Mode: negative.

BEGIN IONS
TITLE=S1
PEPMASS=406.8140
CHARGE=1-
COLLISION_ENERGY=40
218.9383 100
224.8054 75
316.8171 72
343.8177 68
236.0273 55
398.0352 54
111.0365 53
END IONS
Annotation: Likely inorganic or metal-containing ion. Confidence 0.65. RT = 2.4 min

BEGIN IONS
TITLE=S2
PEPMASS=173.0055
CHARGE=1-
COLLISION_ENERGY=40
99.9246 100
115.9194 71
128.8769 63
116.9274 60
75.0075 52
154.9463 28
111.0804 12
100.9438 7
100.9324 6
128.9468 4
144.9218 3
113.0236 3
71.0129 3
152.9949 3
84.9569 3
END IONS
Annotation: Likely inorganic or metal-containing ion. Confidence 0.80. The spectrum may be mixed. RT = 2.4 min

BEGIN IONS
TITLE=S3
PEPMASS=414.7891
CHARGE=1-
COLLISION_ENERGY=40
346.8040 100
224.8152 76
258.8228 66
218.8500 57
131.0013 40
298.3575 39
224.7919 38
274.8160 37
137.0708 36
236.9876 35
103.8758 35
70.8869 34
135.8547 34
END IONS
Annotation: Likely inorganic or metal-containing ion. Confidence 0.65. RT = 2.4 min

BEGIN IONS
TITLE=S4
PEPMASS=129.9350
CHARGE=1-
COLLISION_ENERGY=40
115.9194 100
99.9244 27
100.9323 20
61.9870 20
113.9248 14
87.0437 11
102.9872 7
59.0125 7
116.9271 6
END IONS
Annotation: Likely inorganic or metal-containing ion. Confidence 0.80. The spectrum may be mixed. RT = 2.4 min

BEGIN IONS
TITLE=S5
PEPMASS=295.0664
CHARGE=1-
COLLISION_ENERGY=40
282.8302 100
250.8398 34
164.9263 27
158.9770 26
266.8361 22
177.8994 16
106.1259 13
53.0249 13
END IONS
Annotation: Likely inorganic or metal-containing ion. This scan alone may not settle the call. Confidence 0.78. The spectrum may be mixed. RT = 2.4 min

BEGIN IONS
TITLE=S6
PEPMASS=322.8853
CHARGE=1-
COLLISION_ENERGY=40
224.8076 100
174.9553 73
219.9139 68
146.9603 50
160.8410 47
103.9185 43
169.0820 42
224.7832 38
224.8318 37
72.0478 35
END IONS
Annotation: Likely inorganic or metal-containing ion. Confidence 0.65. The spectrum may be mixed. RT = 2.4 min

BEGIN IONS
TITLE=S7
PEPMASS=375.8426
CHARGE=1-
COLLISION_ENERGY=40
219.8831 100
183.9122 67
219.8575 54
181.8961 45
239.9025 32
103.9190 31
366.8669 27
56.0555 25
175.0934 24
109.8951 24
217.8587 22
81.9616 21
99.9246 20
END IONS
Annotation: Likely inorganic or metal-containing ion. Confidence 0.65. RT = 2.4 min

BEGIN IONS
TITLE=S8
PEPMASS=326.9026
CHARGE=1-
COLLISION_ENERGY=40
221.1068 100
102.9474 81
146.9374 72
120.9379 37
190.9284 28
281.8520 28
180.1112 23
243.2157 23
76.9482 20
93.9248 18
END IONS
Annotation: Likely inorganic or metal-containing ion. Confidence 0.65. RT = 2.4 min

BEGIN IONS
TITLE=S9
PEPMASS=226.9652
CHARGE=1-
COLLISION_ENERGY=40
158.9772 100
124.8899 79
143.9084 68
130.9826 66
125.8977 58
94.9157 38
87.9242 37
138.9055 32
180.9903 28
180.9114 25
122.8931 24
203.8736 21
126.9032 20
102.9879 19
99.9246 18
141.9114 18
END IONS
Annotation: Likely inorganic or metal-containing ion. Confidence 0.80. The spectrum may be mixed. RT = 2.4 min

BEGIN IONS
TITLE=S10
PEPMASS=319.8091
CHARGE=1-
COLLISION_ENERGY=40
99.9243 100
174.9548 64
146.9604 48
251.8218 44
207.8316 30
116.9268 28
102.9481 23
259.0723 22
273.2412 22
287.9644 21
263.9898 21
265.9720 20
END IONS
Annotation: Likely inorganic or metal-containing ion. Confidence 0.80. RT = 2.4 min

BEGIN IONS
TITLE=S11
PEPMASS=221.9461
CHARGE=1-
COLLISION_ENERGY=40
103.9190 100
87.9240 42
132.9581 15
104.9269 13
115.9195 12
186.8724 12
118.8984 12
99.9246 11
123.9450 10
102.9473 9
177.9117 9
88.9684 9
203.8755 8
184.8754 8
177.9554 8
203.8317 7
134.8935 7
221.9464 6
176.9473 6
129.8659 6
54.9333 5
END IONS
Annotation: Likely inorganic or metal-containing ion. Confidence 0.80. RT = 2.4 min

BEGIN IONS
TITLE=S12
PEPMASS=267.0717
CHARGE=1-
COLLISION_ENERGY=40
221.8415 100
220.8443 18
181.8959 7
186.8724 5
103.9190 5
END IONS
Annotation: Likely inorganic or metal-containing ion. Confidence 0.80. RT = 2.4 min

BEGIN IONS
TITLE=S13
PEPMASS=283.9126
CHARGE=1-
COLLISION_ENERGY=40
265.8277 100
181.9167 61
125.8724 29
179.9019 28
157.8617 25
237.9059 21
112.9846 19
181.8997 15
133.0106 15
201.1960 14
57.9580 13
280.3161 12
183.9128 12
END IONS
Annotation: Likely inorganic or metal-containing ion. Confidence 0.80. RT = 2.4 min

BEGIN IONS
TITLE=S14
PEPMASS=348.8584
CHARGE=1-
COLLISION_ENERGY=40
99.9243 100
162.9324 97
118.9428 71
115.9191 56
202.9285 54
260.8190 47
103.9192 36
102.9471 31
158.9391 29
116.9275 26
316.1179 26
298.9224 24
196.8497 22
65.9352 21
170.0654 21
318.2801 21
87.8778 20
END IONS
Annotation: Likely inorganic or metal-containing ion. Confidence 0.80. RT = 2.4 min

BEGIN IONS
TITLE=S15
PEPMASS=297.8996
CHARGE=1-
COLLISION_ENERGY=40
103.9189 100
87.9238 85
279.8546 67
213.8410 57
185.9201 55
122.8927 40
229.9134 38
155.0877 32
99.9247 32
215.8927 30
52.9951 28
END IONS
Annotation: Likely inorganic or metal-containing ion. Confidence 0.65. The spectrum may be mixed. RT = 2.5 min

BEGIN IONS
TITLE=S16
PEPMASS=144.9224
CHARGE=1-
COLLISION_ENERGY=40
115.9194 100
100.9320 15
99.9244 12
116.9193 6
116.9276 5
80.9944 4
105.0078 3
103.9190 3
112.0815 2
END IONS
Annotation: Likely inorganic or metal-containing ion. Confidence 0.80. RT = 2.5 min

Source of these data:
Organism: Edwardsiella tarda
Instrument: Agilent 6470A
Strain: ATCC 15947
Material: Bacterial cells
Treatment: control (no arginine)
Medium: M9 minimal medium
Time: 5 h
Sample: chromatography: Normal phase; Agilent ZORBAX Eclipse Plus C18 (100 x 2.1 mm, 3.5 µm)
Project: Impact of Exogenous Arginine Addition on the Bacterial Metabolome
